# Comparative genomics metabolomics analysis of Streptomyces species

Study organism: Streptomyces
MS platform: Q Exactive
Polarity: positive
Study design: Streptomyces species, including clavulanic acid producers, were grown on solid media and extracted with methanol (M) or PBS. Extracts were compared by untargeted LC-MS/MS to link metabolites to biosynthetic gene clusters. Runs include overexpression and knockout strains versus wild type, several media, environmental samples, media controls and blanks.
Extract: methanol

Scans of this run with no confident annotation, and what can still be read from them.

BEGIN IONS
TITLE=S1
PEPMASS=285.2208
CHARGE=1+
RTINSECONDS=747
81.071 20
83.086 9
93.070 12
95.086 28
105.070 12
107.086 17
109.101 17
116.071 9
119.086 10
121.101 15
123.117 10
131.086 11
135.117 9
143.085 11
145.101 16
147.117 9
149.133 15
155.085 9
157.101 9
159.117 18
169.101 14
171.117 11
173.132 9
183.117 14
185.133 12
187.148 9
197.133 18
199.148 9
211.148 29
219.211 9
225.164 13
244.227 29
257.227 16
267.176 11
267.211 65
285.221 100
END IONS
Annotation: Losses from the precursor: H2O to 267.211, CO to 257.227. By mass alone: 171.117 C13H15+, 159.117 C12H15+, 157.101 C12H13+, 155.085 C12H11+, 149.133 C11H17+, 147.117 C11H15+, 145.101 C11H13+, 143.085 C11H11+, 135.117 C10H15+, 131.086 C10H11+, 123.117 C9H15+, 121.101 C9H13+, 119.086 C9H11+, 109.101 C8H13+, 107.086 C8H11+, 105.070 C8H9+, 95.086 C7H11+, 93.070 C7H9+, 83.086 C6H11+, 81.071 C6H9+.

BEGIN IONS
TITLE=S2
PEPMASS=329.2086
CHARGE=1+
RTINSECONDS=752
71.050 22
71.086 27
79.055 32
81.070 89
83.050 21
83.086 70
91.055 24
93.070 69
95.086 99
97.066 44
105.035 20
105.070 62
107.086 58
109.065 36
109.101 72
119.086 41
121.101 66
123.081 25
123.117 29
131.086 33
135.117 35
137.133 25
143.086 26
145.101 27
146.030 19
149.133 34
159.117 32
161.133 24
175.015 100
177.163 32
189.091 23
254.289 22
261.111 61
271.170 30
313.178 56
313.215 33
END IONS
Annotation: Tentative composition C19H30NaO3+.
Fragment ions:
71.050: C4H7O+
71.086: C5H11+
79.055: C6H7+
81.070: C6H9+
83.050: C5H7O+
83.086: C6H11+
91.055: C7H7+
93.070: C7H9+
95.086: C7H11+
97.066: C6H9O+
105.035: C7H5O+
105.070: C8H9+
107.086: C8H11+
109.065: C7H9O+
109.101: C8H13+
119.086: C9H11+
121.101: C9H13+
123.081: C8H11O+
123.117: C9H15+
131.086: C10H11+
135.117: C10H15+
137.133: C10H17+
143.086: C11H11+
145.101: C11H13+
149.133: C11H17+
159.117: C12H15+
161.133: C12H17+
189.091: C12H13O2+
313.178: C18H26NaO3+

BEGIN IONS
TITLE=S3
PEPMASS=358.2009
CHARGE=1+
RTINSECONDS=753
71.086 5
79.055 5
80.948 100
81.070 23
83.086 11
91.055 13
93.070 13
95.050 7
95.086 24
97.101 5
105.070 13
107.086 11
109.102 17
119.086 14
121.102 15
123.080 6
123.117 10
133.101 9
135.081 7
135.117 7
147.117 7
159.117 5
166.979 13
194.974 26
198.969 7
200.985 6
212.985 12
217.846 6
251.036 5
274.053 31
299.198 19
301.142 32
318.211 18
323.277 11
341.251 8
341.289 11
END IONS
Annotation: Tentative composition C21H28NO4+. Much of the strong signal is not assigned to this ion.

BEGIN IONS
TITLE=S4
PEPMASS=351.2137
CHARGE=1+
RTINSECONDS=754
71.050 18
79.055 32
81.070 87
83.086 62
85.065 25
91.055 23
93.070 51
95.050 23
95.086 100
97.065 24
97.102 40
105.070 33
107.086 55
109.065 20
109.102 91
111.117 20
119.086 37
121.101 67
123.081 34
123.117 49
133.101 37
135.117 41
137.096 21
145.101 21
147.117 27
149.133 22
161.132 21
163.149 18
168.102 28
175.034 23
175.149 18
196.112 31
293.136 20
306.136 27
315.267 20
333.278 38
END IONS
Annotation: Tentative composition C18H32NaO5+.
Fragment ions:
71.050: C4H7O+
79.055: C6H7+
81.070: C6H9+
83.086: C6H11+
85.065: C5H9O+
91.055: C7H7+
93.070: C7H9+
95.050: C6H7O+
95.086: C7H11+
97.065: C6H9O+
97.102: C7H13+
105.070: C8H9+
107.086: C8H11+
109.065: C7H9O+
109.102: C8H13+
111.117: C8H15+
119.086: C9H11+
121.101: C9H13+
123.081: C8H11O+
123.117: C9H15+
133.101: C10H13+
135.117: C10H15+
137.096: C9H13O+
145.101: C11H13+
147.117: C11H15+
149.133: C11H17+
161.132: C12H17+
163.149: C12H19+
175.149: C13H19+
293.136: C14H22NaO5+

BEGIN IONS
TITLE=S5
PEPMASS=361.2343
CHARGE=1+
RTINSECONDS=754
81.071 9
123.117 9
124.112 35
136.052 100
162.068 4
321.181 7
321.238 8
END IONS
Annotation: By mass alone: 124.112 C8H14N+, 123.117 C9H15+, 81.071 C6H9+.

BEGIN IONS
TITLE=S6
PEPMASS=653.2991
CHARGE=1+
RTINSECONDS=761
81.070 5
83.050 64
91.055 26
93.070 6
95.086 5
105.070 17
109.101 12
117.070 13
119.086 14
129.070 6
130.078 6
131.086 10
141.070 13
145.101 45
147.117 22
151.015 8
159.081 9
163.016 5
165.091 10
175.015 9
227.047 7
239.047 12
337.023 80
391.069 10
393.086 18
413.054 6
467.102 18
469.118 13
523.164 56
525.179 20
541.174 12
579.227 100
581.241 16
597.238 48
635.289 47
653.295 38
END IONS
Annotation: Candidate ion formulas, none certain: C40H42N2NaO5+, score 0.70; C33H49O11S+, score 0.09. If right, neutral C40H42N2O5, [M+Na]+. Assuming C40H42N2NaO5+: peaks explained: 635.289 C40H40N2NaO4+, 597.238 C36H34N2NaO5+, 581.241 C36H34N2NaO4+, 579.227 C36H32N2NaO4+, 541.174 C32H26N2NaO5+, 525.179 C32H26N2NaO4+, 523.164 C32H24N2NaO4+, 469.118 C28H18N2NaO4+, 467.102 C28H16N2NaO4+, 393.086 C22H14N2NaO4+, 391.069 C22H12N2NaO4+, 165.091 C10H13O2+, 159.081 C11H11O+, 147.117 C11H15+, 145.101 C11H13+, 141.070 C11H9+, 131.086 C10H11+, 129.070 C10H9+, 119.086 C9H11+, 117.070 C9H9+, 109.101 C8H13+, 105.070 C8H9+, 95.086 C7H11+, 93.070 C7H9+, 91.055 C7H7+, 83.050 C5H7O+, 81.070 C6H9+. Losses from the precursor: H2O to 635.289, C4H8 to 597.238.

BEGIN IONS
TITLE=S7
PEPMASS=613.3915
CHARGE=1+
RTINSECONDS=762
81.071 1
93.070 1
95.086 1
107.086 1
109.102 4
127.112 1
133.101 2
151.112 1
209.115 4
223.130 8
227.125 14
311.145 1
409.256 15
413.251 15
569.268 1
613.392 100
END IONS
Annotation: By mass alone: 151.112 C10H15O+, 133.101 C10H13+, 127.112 C8H15O+, 109.102 C8H13+, 107.086 C8H11+, 81.071 C6H9+.

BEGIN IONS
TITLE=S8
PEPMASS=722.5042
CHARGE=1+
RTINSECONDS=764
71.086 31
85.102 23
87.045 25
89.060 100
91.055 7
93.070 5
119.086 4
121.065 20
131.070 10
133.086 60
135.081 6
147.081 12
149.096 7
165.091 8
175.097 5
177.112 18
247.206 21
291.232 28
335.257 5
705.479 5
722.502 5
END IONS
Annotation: [M+NH4]+ of C37H68O12; a weak lead is CCCCCCCCCc1ccc(OCCOCCOCCOCCOCCOCCOCCOCCOCCOCCOCCO)cc1 or something close to it. Class: Phenol ethers.
Structure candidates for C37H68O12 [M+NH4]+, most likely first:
CCCCCCCCCc1ccc(OCCOCCOCCOCCOCCOCCOCCOCCOCCOCCOCCO)cc1: 0.37
CCCCCCC(C)(C)c1ccc(OCCOCCOCCOCCOCCOCCOCCOCCOCCOCCOCCO)cc1: 0.11
CCC(C)CCC(CC)c1ccc(OCCOCCOCCOCCOCCOCCOCCOCCOCCOCCOCCO)cc1: 0.06
other: 0.46
Fragment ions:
71.086: C5H11+
85.102: C6H13+
87.045: C4H7O2+
89.060: C4H9O2+
91.055: C7H7+
93.070: C7H9+
119.086: C9H11+
121.065: C8H9O+
131.070: C6H11O3+
133.086: C6H13O3+
135.081: C9H11O+
147.081: C10H11O+
149.096: C10H13O+
165.091: C10H13O2+
175.097: C8H15O4+
177.112: C8H17O4+
247.206: C17H27O+
291.232: C19H31O2+
705.479: C37H69O12+
722.502: C37H72NO12+ (precursor)

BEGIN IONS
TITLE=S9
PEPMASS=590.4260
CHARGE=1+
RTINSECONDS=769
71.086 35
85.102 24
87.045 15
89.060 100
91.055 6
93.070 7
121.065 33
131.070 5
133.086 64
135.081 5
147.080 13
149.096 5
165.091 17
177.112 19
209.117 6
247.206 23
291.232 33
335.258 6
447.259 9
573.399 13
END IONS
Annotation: [M+NH4]+ of C31H56O9; a weak lead is CCCCCCCCCc1ccc(OCCOCCOCCOCCOCCOCCOCCOCCO)cc1 or something close to it. Class: Phenol ethers.
Structure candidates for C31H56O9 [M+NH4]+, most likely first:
CCCCCCCCCc1ccc(OCCOCCOCCOCCOCCOCCOCCOCCO)cc1: 0.30
CCCCCCC(C)(C)c1ccc(OCCOCCOCCOCCOCCOCCOCCOCCO)cc1: 0.20
other: 0.50
Fragment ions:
71.086: C5H11+
85.102: C6H13+
87.045: C4H7O2+
91.055: C7H7+
93.070: C7H9+
121.065: C8H9O+
131.070: C6H11O3+
135.081: C9H11O+
147.080: C10H11O+
149.096: C10H13O+
165.091: C10H13O2+
209.117: C12H17O3+
247.206: C17H27O+
291.232: C19H31O2+
447.259: C22H39O9+
573.399: C31H57O9+

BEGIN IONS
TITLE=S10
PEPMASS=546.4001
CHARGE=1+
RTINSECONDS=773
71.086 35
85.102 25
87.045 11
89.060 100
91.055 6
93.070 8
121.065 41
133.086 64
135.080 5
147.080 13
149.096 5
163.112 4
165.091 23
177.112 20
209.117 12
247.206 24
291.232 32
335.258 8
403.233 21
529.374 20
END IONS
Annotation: [M+NH4]+ of C29H52O8; a weak lead is CCCCCCCCCc1ccc(OCCOCCOCCOCCOCCOCCOCCO)cc1 or something close to it. Class: Benzene and substituted derivatives.
Structure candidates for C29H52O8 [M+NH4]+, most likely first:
CCCCCCCCCc1ccc(OCCOCCOCCOCCOCCOCCOCCO)cc1: 0.22
CCCCCCC(C)(C)c1ccc(OCCOCCOCCOCCOCCOCCOCCO)cc1: 0.18
other: 0.60
Fragment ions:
71.086: C5H11+
85.102: C6H13+
87.045: C4H7O2+
91.055: C7H7+
93.070: C7H9+
121.065: C8H9O+
135.080: C9H11O+
147.080: C10H11O+
149.096: C10H13O+
163.112: C11H15O+
165.091: C10H13O2+
209.117: C12H17O3+
247.206: C17H27O+
291.232: C19H31O2+
403.233: C20H35O8+
529.374: C29H53O8+

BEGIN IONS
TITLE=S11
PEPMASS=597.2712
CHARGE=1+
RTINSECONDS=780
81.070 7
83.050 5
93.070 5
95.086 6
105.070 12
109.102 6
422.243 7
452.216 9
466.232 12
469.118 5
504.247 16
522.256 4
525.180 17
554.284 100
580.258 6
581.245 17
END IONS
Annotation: By mass alone: 109.102 C8H13+, 105.070 C8H9+, 95.086 C7H11+, 83.050 C5H7O+, 81.070 C6H9+.

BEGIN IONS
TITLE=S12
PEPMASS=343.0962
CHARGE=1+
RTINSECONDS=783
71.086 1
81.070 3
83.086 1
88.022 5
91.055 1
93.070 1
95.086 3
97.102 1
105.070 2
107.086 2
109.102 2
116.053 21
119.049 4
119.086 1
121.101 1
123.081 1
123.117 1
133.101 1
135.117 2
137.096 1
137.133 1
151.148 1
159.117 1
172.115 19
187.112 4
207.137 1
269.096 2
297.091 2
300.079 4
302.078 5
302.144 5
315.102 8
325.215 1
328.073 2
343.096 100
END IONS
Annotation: Candidate ion formulas, none certain: C14H19N2O6S+, score 0.49. Losses from the precursor: CO to 315.102. By mass alone: 137.133 C10H17+, 137.096 C9H13O+, 135.117 C10H15+, 133.101 C10H13+, 123.117 C9H15+, 123.081 C8H11O+, 121.101 C9H13+, 119.086 C9H11+, 109.102 C8H13+, 107.086 C8H11+, 105.070 C8H9+, 97.102 C7H13+, 95.086 C7H11+, 93.070 C7H9+, 81.070 C6H9+.

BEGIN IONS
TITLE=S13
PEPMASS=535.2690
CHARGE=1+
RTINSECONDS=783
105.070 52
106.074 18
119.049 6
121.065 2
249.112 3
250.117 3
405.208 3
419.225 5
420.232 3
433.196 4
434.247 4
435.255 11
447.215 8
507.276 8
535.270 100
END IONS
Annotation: Losses from the precursor: CO to 507.276. By mass alone: 105.070 C8H9+.

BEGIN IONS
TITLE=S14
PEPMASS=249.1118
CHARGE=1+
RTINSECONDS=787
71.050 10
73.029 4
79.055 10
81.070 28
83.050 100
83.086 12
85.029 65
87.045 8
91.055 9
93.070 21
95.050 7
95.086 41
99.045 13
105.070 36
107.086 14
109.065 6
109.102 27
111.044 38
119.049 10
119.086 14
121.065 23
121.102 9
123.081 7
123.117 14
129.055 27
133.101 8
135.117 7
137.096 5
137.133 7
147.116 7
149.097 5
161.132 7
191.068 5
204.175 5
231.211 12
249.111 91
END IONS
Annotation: Candidate ion formulas, none certain: C14H17O4+, score 0.89. Assuming C14H17O4+: peaks explained: 161.132 C12H17+, 149.097 C10H13O+, 147.116 C11H15+, 137.096 C9H13O+, 135.117 C10H15+, 133.101 C10H13+, 129.055 C6H9O3+, 123.081 C8H11O+, 121.102 C9H13+, 121.065 C8H9O+, 119.086 C9H11+, 119.049 C8H7O+, 111.044 C6H7O2+, 109.102 C8H13+, 109.065 C7H9O+, 107.086 C8H11+, 105.070 C8H9+, 99.045 C5H7O2+, 95.086 C7H11+, 95.050 C6H7O+, 93.070 C7H9+, 91.055 C7H7+, 87.045 C4H7O2+, 85.029 C4H5O2+, 83.086 C6H11+, 83.050 C5H7O+, 81.070 C6H9+, 79.055 C6H7+, 73.029 C3H5O2+, 71.050 C4H7O+.

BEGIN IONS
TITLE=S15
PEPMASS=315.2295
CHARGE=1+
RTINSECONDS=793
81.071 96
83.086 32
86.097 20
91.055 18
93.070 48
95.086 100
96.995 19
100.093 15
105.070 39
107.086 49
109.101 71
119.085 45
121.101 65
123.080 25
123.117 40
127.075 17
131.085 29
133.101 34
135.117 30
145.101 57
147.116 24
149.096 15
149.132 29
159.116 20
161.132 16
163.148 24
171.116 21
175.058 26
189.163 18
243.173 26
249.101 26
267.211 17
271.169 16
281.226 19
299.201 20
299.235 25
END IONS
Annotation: By mass alone: 135.117 C10H15+, 133.101 C10H13+, 127.075 C7H11O2+, 123.117 C9H15+, 121.101 C9H13+, 119.085 C9H11+, 109.101 C8H13+, 107.086 C8H11+, 105.070 C8H9+, 95.086 C7H11+, 93.070 C7H9+, 91.055 C7H7+, 86.097 C5H12N+, 83.086 C6H11+, 81.071 C6H9+.

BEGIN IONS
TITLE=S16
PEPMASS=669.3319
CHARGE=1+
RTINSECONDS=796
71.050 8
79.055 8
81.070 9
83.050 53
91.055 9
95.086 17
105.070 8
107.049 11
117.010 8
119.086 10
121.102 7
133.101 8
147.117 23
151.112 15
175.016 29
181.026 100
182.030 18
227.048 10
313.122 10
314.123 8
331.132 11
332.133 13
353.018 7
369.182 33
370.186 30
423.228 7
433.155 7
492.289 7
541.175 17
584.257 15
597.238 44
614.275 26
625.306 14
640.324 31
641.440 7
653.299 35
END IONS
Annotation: Candidate ion formulas, none certain: C41H46N2NaO5+, score 0.15. By mass alone: 147.117 C11H15+, 133.101 C10H13+, 121.102 C9H13+, 119.086 C9H11+, 107.049 C7H7O+, 105.070 C8H9+, 95.086 C7H11+, 91.055 C7H7+, 83.050 C5H7O+, 81.070 C6H9+, 79.055 C6H7+, 71.050 C4H7O+.
